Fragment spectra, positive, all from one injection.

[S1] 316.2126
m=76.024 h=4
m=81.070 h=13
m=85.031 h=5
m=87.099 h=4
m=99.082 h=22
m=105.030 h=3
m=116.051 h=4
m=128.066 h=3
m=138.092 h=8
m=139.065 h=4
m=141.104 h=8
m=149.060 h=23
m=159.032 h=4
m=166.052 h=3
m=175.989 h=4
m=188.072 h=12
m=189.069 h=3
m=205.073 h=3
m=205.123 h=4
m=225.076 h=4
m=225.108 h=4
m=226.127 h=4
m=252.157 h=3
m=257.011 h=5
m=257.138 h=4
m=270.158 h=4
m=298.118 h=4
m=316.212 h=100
Best ion formula, uncertain: C16H30NO5+. RT = 239 s

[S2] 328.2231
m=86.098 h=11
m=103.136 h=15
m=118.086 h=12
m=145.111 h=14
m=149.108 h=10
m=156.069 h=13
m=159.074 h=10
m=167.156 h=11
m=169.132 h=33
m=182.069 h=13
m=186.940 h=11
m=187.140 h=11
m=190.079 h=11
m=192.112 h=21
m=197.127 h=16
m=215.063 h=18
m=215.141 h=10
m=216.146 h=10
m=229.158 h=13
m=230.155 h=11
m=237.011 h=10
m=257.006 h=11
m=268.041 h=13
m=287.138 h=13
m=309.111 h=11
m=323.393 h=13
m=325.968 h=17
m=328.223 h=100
Best ion formula, uncertain: C16H30N3O4+. The call may need more than this one scan. RT = 218 s

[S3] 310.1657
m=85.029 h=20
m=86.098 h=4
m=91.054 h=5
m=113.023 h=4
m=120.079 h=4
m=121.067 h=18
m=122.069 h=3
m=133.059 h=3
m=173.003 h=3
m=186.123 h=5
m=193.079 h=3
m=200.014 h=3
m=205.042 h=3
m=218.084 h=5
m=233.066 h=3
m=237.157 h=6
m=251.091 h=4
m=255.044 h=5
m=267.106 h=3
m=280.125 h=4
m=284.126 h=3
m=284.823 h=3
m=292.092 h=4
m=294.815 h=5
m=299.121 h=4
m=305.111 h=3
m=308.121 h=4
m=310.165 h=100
Best ion formula, uncertain: C16H24NO5+. RT = 201 s

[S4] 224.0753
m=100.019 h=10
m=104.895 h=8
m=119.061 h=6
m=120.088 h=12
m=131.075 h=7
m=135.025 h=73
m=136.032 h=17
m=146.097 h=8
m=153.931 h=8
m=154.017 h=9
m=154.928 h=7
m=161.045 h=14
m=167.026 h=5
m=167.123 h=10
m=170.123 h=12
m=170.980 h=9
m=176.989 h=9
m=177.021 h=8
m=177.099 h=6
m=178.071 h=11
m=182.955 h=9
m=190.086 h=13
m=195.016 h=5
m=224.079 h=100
Precursor loses CH2O2 to 178.071. By mass alone: 146.097 C10H12N+. RT = 219 s

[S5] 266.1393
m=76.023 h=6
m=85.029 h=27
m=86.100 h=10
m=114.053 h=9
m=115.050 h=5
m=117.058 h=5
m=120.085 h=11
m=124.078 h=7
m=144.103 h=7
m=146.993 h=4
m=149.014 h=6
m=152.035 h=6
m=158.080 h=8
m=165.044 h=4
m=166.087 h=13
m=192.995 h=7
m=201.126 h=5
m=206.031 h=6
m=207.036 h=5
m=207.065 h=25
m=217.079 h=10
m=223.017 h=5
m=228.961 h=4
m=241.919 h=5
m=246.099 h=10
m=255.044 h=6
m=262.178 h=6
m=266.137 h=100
Ranked ion formulas (unconfirmed): C14H20NO4+ 0.25. Precursor loses C3H9N to 207.065. By mass alone: 144.103 C7H14NO2+, 115.050 C4H7N2O2+, 85.029 C4H5O2+. RT = 197 s

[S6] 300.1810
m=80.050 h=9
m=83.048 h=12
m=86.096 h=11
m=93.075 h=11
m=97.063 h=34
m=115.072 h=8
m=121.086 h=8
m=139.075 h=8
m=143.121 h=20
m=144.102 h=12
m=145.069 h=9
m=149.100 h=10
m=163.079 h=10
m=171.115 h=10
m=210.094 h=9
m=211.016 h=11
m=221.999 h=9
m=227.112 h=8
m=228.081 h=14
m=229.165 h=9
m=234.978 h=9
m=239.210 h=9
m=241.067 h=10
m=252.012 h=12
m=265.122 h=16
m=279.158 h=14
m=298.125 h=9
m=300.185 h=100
By mass alone: 121.086 C5H13O3+, 86.096 C5H12N+, 80.050 C5H6N+. Possible markers: 86.096 (leucine or isoleucine immonium). RT = 205 s

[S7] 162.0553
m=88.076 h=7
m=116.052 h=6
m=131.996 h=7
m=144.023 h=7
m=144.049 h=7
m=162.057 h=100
Best ion formula, uncertain: C9H8NO2+. RT = 214 s

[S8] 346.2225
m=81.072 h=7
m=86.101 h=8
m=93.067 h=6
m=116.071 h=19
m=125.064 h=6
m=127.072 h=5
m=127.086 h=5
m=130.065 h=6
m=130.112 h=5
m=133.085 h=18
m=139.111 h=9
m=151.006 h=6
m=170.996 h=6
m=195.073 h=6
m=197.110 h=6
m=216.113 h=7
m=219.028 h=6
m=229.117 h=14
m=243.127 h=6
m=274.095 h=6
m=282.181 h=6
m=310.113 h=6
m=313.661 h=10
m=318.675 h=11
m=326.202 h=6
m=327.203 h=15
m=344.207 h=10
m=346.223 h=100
By mass alone: 116.071 C5H10NO2+. RT = 203 s

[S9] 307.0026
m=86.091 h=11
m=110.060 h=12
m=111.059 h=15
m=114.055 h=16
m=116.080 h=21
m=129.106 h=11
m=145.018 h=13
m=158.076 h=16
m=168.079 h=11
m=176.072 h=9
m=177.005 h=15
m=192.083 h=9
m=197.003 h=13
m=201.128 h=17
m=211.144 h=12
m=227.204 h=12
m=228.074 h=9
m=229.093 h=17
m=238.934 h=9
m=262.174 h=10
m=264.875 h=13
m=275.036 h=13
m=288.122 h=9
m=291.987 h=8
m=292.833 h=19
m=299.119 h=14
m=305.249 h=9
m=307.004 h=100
Ion formula C10H9ClN4NaO2S+; adduct and structure open. This ion alone may not settle the call. Some main peaks are unassigned, so the spectrum may be mixed. RT = 237 s

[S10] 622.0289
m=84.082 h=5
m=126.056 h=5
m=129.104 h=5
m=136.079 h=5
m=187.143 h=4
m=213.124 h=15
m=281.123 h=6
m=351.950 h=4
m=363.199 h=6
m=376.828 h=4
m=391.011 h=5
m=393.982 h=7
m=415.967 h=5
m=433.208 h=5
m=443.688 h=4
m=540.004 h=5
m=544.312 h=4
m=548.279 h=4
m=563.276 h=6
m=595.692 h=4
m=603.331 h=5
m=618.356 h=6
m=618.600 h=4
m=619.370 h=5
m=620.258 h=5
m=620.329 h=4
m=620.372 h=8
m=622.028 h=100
By mass alone: 129.104 C6H13N2O+, 84.082 C5H10N+. Possible markers: 84.082 (lysine or pipecolate immonium). RT = 223 s

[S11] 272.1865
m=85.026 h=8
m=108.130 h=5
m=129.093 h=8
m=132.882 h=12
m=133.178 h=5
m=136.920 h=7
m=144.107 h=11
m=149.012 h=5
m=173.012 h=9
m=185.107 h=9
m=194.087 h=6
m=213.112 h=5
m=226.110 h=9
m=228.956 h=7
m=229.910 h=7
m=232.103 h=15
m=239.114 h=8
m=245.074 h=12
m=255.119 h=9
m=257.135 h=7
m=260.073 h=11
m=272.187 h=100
Best ion formula, uncertain: C14H26NO4+. A better scan would help confirm this. RT = 236 s

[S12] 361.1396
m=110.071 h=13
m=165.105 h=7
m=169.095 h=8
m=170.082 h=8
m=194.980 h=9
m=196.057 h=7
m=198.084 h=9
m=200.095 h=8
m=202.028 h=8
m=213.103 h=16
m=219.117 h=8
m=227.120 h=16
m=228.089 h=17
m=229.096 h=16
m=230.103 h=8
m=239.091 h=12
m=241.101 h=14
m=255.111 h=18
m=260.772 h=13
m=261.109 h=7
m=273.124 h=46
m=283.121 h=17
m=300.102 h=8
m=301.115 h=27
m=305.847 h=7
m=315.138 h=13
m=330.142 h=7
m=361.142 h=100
Best ion formula, uncertain: C18H21N2O6+. RT = 241 s.
Peak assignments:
m/z 361.142 precursor
m/z 300.102 C17H16O5+•
m/z 283.121 C17H17NO3+•
m/z 273.124 C15H17N2O3+ loss of C3H4O3
m/z 261.109 C10H17N2O6+
m/z 255.111 C12H17NO5+•
m/z 239.091 C12H15O5+
m/z 230.103 C10H16NO5+
m/z 229.096 C10H15NO5+•
m/z 228.089 C10H14NO5+
m/z 227.120 C14H15N2O+
m/z 219.117 C17H15+
m/z 213.103 C13H13N2O+
m/z 202.028 C11H6O4+•
m/z 200.095 C12H12N2O+•
m/z 170.082 C8H12NO3+

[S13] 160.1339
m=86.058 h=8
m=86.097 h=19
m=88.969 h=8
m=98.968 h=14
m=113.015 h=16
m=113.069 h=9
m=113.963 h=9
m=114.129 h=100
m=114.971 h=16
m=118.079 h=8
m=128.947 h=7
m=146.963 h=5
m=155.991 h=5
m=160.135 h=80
Ion formula C8H18NO2+; adduct and structure open. RT = 198 s

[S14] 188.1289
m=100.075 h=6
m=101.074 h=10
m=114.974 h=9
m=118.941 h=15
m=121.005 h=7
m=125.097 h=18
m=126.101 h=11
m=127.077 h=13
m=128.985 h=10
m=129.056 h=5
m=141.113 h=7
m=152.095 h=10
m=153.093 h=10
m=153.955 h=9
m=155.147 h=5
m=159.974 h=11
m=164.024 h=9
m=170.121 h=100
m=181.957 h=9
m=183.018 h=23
Best ion formula, uncertain: C9H18NO3+. RT = 227 s

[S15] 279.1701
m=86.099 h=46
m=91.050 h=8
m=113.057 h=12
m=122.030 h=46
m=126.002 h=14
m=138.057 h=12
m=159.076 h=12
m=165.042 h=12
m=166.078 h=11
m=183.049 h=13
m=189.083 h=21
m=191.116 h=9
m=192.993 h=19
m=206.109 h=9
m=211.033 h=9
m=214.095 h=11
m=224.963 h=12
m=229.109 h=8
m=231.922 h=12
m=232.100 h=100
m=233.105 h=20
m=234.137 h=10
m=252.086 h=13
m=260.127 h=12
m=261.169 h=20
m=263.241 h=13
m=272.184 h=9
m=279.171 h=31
Best ion formula, uncertain: C15H23N2O3+. A better scan would help confirm this. Some main peaks are unassigned, so the spectrum may be mixed. RT = 227 s

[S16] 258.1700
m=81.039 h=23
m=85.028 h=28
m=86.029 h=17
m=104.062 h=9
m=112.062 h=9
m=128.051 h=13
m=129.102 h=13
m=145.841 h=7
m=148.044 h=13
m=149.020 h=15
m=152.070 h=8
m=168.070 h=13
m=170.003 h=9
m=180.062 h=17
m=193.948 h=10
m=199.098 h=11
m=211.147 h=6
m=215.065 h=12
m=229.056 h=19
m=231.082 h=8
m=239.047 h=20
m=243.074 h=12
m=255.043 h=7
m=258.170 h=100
Best ion formula, uncertain: C13H24NO4+. A better scan would help confirm this. Some main peaks are unassigned, so the spectrum may be mixed. RT = 203 s

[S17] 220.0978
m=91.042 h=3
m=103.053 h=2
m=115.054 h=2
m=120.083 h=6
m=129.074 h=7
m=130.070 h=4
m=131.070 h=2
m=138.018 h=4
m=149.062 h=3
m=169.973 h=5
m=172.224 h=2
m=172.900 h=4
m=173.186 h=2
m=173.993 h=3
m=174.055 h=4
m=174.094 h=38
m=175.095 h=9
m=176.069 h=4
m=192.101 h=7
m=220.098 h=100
Best ion formula, uncertain: C12H14NO3+. A better scan would help confirm this. RT = 241 s

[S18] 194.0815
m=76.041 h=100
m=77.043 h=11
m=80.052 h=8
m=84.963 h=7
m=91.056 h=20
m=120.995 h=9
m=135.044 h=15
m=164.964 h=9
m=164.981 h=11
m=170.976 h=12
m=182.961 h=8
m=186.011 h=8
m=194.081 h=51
Ion formula C10H12NO3+; adduct and structure open. A better scan would help confirm this. Some main peaks are unassigned, so the spectrum may be mixed. RT = 197 s

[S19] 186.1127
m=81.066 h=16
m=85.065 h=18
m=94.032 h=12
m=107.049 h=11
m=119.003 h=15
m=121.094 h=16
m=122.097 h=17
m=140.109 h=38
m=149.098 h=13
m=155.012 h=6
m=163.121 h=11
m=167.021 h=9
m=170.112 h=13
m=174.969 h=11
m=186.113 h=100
Ion C9H16NO3+, likely [M+H]+ of C9H15NO3; structure open. RT = 228 s

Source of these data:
Organism: Mus musculus
Mass spectrometer: maXis
Material: placenta
Treatment: control with PIC
Title: CalTech murine model autism study
Accession: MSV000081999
